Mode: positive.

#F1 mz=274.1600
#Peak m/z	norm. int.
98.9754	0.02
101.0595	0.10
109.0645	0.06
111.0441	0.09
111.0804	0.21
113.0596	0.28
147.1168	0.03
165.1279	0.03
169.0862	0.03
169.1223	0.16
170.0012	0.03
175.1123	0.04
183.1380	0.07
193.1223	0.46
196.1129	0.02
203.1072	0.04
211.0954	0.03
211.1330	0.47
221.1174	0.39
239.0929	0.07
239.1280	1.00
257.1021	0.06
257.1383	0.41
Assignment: Small ions: 169.1223 C10H17O2+, 113.0596 C6H9O2+, 111.0804 C7H11O+, 111.0441 C6H7O2+, 101.0595 C5H9O2+. Eluted at 115 s.

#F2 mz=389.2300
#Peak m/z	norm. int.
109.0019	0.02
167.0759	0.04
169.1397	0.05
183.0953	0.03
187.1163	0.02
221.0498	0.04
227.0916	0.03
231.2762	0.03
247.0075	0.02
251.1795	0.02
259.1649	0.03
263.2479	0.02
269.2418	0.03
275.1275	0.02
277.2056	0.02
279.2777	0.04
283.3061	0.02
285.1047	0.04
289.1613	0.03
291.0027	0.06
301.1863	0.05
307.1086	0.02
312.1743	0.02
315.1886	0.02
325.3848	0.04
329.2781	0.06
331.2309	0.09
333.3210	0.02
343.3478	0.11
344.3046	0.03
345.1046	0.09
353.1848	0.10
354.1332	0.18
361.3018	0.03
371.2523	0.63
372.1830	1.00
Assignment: Ion formula probably C21H34NaO5+. A better scan would help confirm this. Some main peaks are unassigned, so the spectrum may be mixed. Eluted at 88 s.

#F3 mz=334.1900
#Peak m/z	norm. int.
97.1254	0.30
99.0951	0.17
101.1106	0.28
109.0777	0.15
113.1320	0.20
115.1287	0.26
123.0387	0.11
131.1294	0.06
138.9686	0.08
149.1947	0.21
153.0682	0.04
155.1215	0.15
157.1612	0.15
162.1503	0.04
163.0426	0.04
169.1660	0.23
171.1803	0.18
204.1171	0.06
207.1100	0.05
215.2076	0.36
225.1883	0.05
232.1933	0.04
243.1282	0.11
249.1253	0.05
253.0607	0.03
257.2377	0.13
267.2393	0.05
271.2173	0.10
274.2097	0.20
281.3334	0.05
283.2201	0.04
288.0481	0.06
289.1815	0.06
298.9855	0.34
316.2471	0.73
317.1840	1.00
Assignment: Neutral losses: C3H9NO2 to 243.1282. Small ions: 131.1294 C5H15N4+, 113.1320 C8H17+. Eluted at 1001 s.

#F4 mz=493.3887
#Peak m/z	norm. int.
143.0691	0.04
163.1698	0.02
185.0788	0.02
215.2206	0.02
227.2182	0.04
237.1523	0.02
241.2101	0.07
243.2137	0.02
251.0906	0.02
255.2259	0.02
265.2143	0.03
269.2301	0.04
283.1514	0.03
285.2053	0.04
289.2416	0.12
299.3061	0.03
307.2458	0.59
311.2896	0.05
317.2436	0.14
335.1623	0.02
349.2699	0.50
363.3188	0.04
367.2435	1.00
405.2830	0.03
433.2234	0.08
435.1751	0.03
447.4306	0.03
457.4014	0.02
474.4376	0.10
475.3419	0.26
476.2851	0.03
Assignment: Ion formula probably C30H53O5+. A better scan would help confirm this. Some main peaks are unassigned, so the spectrum may be mixed. Eluted at 651 s.

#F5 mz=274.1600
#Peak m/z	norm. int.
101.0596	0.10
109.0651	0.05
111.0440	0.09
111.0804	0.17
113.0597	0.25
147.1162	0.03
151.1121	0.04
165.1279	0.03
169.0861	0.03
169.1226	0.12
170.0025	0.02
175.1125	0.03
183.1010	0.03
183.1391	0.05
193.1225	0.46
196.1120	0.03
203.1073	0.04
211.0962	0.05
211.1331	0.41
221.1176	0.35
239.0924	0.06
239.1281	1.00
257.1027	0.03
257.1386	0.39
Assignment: Small ions: 169.1226 C10H17O2+, 113.0597 C6H9O2+, 111.0804 C7H11O+, 111.0440 C6H7O2+, 109.0651 C7H9O+, 101.0596 C5H9O2+. Eluted at 24 s.

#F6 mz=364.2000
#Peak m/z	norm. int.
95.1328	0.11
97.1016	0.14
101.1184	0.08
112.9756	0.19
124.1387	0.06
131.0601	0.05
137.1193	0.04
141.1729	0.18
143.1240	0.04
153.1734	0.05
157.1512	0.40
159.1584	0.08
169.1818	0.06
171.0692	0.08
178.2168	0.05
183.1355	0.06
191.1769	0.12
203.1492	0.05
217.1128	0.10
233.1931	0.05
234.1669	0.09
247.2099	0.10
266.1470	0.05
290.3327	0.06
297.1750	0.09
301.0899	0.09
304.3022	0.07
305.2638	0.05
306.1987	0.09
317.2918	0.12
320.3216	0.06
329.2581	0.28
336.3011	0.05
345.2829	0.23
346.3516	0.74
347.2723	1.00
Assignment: Small ions: 131.0601 C8H7N2+, 97.1016 C7H13+. Eluted at 95 s.

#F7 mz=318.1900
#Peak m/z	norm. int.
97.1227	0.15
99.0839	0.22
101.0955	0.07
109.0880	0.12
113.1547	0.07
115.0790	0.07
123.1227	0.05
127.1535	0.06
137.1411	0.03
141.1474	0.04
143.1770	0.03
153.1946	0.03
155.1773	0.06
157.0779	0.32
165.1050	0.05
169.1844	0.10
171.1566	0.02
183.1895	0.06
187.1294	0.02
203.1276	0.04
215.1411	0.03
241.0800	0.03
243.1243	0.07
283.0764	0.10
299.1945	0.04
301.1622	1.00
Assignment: Ion formula probably C15H28NO6+. A better scan would help confirm this. Eluted at 305 s.

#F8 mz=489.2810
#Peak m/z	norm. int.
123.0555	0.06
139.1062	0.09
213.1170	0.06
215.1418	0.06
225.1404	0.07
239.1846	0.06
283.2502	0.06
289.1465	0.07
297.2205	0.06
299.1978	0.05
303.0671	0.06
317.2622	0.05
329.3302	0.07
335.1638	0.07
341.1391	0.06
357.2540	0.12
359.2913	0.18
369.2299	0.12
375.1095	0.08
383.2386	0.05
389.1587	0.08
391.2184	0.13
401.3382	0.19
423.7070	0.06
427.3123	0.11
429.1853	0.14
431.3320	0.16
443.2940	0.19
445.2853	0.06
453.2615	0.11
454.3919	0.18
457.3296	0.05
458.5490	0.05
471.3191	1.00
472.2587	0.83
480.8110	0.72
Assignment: Neutral losses: 2 H2O to 453.2615. Small ions: 123.0555 C6H7N2O+. Eluted at 94 s.

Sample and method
Sample origin: Homo sapiens
Acquired on: LTQ Velos ETD
Clinical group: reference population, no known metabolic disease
Method: LC-MS/MS lipidomics positive mode
Material: blood plasma
Project: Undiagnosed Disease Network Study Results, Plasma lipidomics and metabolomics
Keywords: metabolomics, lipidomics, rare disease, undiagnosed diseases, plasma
